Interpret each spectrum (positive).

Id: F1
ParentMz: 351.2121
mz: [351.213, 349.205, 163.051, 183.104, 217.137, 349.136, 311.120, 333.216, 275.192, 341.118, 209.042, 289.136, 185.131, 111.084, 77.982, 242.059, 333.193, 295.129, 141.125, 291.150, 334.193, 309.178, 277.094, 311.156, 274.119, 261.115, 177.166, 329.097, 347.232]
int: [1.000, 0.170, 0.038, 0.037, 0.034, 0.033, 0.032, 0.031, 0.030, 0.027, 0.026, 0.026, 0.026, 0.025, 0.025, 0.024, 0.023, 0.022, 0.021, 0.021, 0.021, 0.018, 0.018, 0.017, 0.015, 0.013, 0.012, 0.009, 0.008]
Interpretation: Tentative composition C18H32NaO5+. This scan alone may not settle the call. Elutes at 231 s.

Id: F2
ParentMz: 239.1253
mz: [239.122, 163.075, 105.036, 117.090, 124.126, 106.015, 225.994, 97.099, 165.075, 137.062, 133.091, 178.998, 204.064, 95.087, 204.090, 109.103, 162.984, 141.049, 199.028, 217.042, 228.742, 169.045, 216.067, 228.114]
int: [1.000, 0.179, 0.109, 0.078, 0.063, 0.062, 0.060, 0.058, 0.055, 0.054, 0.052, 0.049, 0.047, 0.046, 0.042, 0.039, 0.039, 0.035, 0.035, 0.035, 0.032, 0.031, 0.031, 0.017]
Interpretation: Losses from the precursor: H2O + NH3 to 204.090. By mass alone: 95.087 C7H11+. Elutes at 232 s.

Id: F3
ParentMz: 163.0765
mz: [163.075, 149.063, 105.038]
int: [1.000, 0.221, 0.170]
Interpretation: Ion formula C10H11O2+; adduct and structure open. May be an in-source fragment. Elutes at 232 s.

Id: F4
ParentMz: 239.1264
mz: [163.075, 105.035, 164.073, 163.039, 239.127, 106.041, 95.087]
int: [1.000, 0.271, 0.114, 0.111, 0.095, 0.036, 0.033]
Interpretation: Ion C13H19O4+, likely [M+H]+ of C13H18O4; structure open. Class: Benzene and substituted derivatives. This scan alone may not settle the call. Estimated probability 0.93. Elutes at 235 s.
Annotated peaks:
  105.035 C7H5O+
  163.075 C10H11O2+ loss of C3H8O2
  239.127 C13H19O4+ (precursor)
Ranked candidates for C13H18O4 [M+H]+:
  1-(2-hydroxypropoxy)propan-2-yl benzoate, CC(O)COCC(C)OC(=O)c1ccccc1 17%
  1-(1-hydroxypropan-2-yloxy)propan-2-yl benzoate, CC(CO)OCC(C)OC(=O)c1ccccc1 8%
  2-(2-hydroxypropoxy)propyl benzoate, CC(O)COC(C)COC(=O)c1ccccc1 8%
  3-(3-hydroxypropoxy)propyl benzoate, O=C(OCCCOCCCO)c1ccccc1 5%
  2-(1-hydroxypropan-2-yloxy)propyl benzoate, CC(CO)OC(C)COC(=O)c1ccccc1 4%
  none of these 58%

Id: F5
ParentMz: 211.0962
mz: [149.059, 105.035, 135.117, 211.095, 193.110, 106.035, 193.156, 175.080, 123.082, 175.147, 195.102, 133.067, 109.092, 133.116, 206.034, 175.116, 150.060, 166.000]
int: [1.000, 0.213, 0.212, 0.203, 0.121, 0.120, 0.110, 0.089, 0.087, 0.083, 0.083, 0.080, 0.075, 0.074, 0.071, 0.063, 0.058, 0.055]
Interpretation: [M+H]+ of C11H14O4, probably 2-(2-Hydroxyethoxy)ethyl benzoate, O=C(OCCOCCO)c1ccccc1. Estimated probability 0.72. Elutes at 235 s.
Annotated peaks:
  105.035 C7H5O+ benzoyl
  123.082 C8H11O+ loss of C3H4O3
  149.059 C9H9O2+ loss of C2H6O2
  211.095 C11H15O4+ (precursor)
Ranked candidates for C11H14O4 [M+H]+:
  2-(2-Hydroxyethoxy)ethyl benzoate, O=C(OCCOCCO)c1ccccc1 72%
  none of these 28%

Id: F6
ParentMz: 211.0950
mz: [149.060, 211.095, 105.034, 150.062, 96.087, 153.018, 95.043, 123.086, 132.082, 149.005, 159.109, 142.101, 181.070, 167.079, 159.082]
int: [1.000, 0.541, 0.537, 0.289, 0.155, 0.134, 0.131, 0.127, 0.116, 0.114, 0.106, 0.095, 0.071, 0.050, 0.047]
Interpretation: [M+H]+ of C11H14O4, probably 2-(2-Hydroxyethoxy)ethyl benzoate, O=C(OCCOCCO)c1ccccc1. Class: Benzene and substituted derivatives. This scan alone may not settle the call. Estimated probability 0.76. Elutes at 237 s.
Annotated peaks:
  105.034 C7H5O+ benzoyl
  149.060 C9H9O2+ loss of C2H6O2
  153.018 C7H5O4+ loss of C4H10
  211.095 C11H15O4+ (precursor)
Ranked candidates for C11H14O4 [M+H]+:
  2-(2-Hydroxyethoxy)ethyl benzoate, O=C(OCCOCCO)c1ccccc1 76%
  none of these 24%

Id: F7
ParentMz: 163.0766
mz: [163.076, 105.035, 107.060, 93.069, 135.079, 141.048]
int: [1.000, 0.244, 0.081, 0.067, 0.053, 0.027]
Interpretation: Tentative composition C10H11O2+. This scan alone may not settle the call. Estimated probability 0.65. Elutes at 238 s.
Annotated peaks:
  93.069 C7H9+ loss of C3H2O2
  105.035 C7H5O+ loss of C3H6O
  135.079 C9H11O+ loss of CO
  163.076 C10H11O2+ (precursor)
Ranked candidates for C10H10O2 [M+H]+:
  Allyl benzoate, C=CCOC(=O)c1ccccc1 19%
  Benzoylacetone, CC(=O)CC(=O)c1ccccc1 3%
  none of these 78%

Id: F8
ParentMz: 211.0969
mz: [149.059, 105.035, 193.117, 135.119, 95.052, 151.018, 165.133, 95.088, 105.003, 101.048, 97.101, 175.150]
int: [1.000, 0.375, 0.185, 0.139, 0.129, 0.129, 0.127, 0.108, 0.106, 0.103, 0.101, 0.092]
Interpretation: Ion C11H15O4+, likely [M+H]+ of C11H14O4; structure open. This scan alone may not settle the call. Estimated probability 0.81. Elutes at 238 s.
Annotated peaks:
  97.101 C7H13+
  105.035 C7H5O+
  149.059 C9H9O2+ loss of C2H6O2
Ranked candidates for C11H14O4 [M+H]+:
  2-(2-Hydroxyethoxy)ethyl benzoate, O=C(OCCOCCO)c1ccccc1 22%
  2-(methoxymethoxy)ethyl benzoate, COCOCCOC(=O)c1ccccc1 4%
  none of these 74%

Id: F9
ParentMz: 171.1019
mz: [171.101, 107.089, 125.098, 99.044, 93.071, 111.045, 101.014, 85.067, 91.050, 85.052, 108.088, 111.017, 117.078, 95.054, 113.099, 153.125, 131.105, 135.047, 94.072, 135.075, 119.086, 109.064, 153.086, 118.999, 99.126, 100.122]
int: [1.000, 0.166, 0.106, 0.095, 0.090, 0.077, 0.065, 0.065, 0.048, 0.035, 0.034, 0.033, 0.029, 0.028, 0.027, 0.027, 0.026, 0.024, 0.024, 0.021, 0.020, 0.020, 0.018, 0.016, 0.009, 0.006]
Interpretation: Ion formula C9H15O3+; adduct and structure open. This scan alone may not settle the call. Elutes at 242 s.

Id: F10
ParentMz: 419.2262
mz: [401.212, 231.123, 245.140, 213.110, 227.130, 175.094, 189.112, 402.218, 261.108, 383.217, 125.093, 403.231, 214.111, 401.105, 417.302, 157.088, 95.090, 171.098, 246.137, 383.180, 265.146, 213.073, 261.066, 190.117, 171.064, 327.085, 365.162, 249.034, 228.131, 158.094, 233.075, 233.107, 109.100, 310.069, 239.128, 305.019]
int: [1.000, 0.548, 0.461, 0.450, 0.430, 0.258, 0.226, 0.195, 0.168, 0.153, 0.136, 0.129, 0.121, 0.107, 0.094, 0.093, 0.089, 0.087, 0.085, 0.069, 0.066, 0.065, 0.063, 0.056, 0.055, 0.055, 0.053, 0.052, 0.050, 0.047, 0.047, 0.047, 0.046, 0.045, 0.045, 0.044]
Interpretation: Tentative composition C20H35O9+. This scan alone may not settle the call. Elutes at 247 s.

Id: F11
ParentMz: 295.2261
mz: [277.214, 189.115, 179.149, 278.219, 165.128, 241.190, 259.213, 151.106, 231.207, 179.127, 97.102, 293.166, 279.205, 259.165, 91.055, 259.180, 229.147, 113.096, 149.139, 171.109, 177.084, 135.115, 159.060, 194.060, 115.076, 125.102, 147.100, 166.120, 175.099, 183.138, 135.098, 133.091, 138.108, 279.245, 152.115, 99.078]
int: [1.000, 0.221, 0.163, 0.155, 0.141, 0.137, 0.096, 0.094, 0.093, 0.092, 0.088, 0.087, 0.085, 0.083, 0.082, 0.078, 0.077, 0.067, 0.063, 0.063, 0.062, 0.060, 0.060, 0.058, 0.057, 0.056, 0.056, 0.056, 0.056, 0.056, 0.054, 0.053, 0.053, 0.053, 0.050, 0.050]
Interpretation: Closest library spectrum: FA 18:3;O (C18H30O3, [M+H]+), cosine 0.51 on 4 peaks; too weak to name it. Formula candidates: C18H31O3+, score 0.86. Top candidate: [M+H]+ of C18H30O3. Under C18H31O3+: fragment formulas: 277.214 C18H29O2+, 183.138 C11H19O2+, 165.128 C11H17O+, 147.100 C7H15O3+, 115.076 C6H11O2+, 113.096 C7H13O+, 97.102 C7H13+, 91.055 C7H7+. Elutes at 248 s.

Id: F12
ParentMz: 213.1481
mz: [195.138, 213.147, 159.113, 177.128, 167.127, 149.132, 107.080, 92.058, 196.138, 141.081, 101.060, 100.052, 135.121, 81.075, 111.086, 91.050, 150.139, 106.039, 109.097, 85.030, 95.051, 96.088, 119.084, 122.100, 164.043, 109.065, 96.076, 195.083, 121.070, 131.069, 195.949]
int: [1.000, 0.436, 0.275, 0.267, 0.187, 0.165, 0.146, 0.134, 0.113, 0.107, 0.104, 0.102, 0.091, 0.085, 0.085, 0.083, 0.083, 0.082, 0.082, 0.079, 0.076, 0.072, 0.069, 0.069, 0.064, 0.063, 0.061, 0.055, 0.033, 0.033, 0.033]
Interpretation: Ion C12H21O3+, likely [M+H]+ of C12H20O3; structure open. Estimated probability 0.81. Elutes at 248 s.
Annotated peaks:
  85.030 C4H5O2+
  101.060 C5H9O2+
  109.065 C7H9O+
  119.084 C9H11+ loss of C3H10O3
  149.132 C11H17+ loss of CH2O2 + H2O
  177.128 C12H17O+ loss of 2 H2O
  195.138 C12H19O2+ loss of H2O
  213.147 C12H21O3+ (precursor)
Ranked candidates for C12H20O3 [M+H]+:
  6-hydroxy-6,11-dimethyl-1-oxaspiro[4.6]undecan-2-one, CC1CCCCC(C)(O)C12CCC(=O)O2 15%
  7-hydroxy-2,8-dimethyl-11-oxabicyclo[6.2.1]undecan-3-one, CC1C(=O)CCCC(O)C2(C)CCC1O2 4%
  none of these 81%

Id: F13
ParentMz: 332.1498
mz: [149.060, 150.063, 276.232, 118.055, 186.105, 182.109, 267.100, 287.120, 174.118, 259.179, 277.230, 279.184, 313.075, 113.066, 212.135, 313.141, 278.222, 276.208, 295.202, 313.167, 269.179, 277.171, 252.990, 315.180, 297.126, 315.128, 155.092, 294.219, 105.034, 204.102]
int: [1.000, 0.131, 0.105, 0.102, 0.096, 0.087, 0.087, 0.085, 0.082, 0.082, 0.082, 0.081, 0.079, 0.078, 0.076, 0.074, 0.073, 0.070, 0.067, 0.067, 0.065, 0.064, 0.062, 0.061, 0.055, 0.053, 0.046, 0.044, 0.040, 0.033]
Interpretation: [M+NH4]+ of C18H18O5, probably Diethylene glycol dibenzoate, O=C(OCCOCCOC(=O)c1ccccc1)c1ccccc1. This scan alone may not settle the call. Estimated probability 0.73. Elutes at 248 s.
Annotated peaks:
  149.060 C9H9O2+
  267.100 C17H15O3+ loss of CH7NO2
Ranked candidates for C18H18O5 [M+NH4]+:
  Diethylene glycol dibenzoate, O=C(OCCOCCOC(=O)c1ccccc1)c1ccccc1 73%
  none of these 27%

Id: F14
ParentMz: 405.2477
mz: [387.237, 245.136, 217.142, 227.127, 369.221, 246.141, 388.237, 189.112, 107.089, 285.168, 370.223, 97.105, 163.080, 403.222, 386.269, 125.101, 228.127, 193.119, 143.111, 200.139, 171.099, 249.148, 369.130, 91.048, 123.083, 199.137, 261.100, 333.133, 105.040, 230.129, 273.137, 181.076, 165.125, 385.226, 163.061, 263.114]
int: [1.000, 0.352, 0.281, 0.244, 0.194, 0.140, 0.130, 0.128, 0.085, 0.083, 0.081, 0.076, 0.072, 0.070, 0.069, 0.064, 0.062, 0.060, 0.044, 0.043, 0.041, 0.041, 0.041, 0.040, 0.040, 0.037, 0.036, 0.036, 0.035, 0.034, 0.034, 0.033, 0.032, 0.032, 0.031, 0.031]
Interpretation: Tentative composition C20H37O8+. Elutes at 251 s.
Annotated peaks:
  189.112 C9H17O4+
  217.142 C11H21O4+
  227.127 C12H19O4+
  245.136 C12H21O5+
  285.168 C15H25O5+
  387.237 C20H35O7+ loss of H2O

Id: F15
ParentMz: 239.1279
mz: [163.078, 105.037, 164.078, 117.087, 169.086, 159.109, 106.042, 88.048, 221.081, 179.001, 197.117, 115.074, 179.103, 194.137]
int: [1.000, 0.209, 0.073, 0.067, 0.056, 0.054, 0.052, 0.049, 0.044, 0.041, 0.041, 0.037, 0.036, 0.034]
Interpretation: Ion formula C13H19O4+; adduct and structure open. This scan alone may not settle the call. Much of the strong signal is not assigned to this ion. Elutes at 252 s.

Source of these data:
Source given for the study: environmental samples
MS platform: maXis
Run details: material: soil swab near human cadaver; treatment: cadaver decomposition; setting: semi-arid steppe facility; method: reverse phase C18, positive ESI, maXis II
Study: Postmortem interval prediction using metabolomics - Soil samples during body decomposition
